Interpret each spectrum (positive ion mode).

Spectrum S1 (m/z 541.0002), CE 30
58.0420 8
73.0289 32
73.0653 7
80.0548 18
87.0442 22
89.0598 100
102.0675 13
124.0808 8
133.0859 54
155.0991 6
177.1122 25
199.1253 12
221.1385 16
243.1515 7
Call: Reads as multiply charged ion. This ion alone may not settle the call. The spectrum may be mixed. Retention time: 590 s.

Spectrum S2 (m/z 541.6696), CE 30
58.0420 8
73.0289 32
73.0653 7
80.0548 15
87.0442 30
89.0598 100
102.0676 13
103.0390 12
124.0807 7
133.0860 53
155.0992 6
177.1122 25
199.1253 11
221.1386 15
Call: Low-mass fragments fit 103.0390 C4H7O3+, 89.0598 C4H9O2+, 87.0442 C4H7O2+, 73.0653 C4H9O+, 73.0289 C3H5O2+. Often a marker: 89.0598 (polyethylene glycol unit); isomers are possible. The spectrum may be mixed. Retention time: 591 s.

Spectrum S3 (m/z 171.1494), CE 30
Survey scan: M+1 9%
55.0549 7 C4H7+ (loss of C5H12N2O)
57.0705 2
68.0667 3
68.0706 6
69.0704 13 C5H9+ (loss of C4H10N2O)
72.0449 72 C3H6NO+ (loss of C6H13N)
83.0858 24 C6H11+ (loss of C3H8N2O)
89.0710 90 C3H9N2O+ (loss of C6H10)
125.1323 4
125.9607 2
130.9668 3
148.9767 11
166.9875 3
171.1492 100 C9H19N2O+ (precursor)
Call: C9H19N2O+; most likely C9H18N2O as [M+H]+. No structure assigned. Retention time: 592 s.
Candidates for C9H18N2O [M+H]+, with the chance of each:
  0.28 3-Cyclohexyl-1,1-dimethylurea, CN(C)C(=O)NC1CCCCC1
  0.72 something else

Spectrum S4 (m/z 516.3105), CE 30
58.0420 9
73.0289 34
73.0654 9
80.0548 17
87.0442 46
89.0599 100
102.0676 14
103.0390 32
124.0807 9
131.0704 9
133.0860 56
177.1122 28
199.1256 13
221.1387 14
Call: Low-mass fragments fit 131.0704 C6H11O3+, 103.0390 C4H7O3+, 89.0599 C4H9O2+, 87.0442 C4H7O2+, 73.0654 C4H9O+, 73.0289 C3H5O2+. Often a marker: 89.0599 (polyethylene glycol unit); isomers are possible. Ranked ion formulas (unconfirmed): C25H46N3O6S+ (score 0.18, explains 78%). The spectrum may be mixed. Retention time: 588 s.

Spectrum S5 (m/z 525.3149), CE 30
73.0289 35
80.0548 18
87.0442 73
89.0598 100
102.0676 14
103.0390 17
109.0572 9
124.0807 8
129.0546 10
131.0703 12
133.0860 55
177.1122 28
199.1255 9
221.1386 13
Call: Low-mass fragments fit 131.0703 C6H11O3+, 129.0546 C6H9O3+, 103.0390 C4H7O3+, 89.0598 C4H9O2+, 87.0442 C4H7O2+, 73.0289 C3H5O2+. Often a marker: 89.0598 (polyethylene glycol unit); isomers are possible. The spectrum may be mixed. Retention time: 591 s.

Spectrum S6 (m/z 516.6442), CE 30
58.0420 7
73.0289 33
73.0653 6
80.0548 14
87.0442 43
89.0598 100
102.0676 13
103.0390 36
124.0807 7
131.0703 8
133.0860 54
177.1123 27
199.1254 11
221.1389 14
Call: Low-mass fragments fit 131.0703 C6H11O3+, 103.0390 C4H7O3+, 89.0598 C4H9O2+, 87.0442 C4H7O2+, 73.0653 C4H9O+, 73.0289 C3H5O2+. Often a marker: 89.0598 (polyethylene glycol unit); isomers are possible. The spectrum may be mixed. Retention time: 589 s.

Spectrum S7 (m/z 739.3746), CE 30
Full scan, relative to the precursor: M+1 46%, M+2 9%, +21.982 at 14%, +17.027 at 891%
87.0442 6 C4H7O2+
89.0598 37 C4H9O2+
133.0858 20
149.0235 13 C8H5O3+
177.1121 9 C8H17O4+
193.0495 35 C10H9O4+
221.1383 3
237.0760 100 C12H13O5+
238.0796 6
281.1021 14 C14H17O6+
325.1295 7 C16H21O7+
369.1543 7 C18H25O8+
Call: Tentative composition C34H59O17+. Retention time: 589 s.

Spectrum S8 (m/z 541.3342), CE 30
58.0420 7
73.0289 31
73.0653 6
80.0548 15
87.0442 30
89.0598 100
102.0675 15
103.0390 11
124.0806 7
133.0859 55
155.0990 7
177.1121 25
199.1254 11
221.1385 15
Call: Low-mass fragments fit 103.0390 C4H7O3+, 89.0598 C4H9O2+, 87.0442 C4H7O2+, 73.0653 C4H9O+, 73.0289 C3H5O2+. Often a marker: 89.0598 (polyethylene glycol unit); isomers are possible. The spectrum may be mixed. Retention time: 590 s.

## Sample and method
Instrument: Thermo Scientific Q Exactive Plus
Accession: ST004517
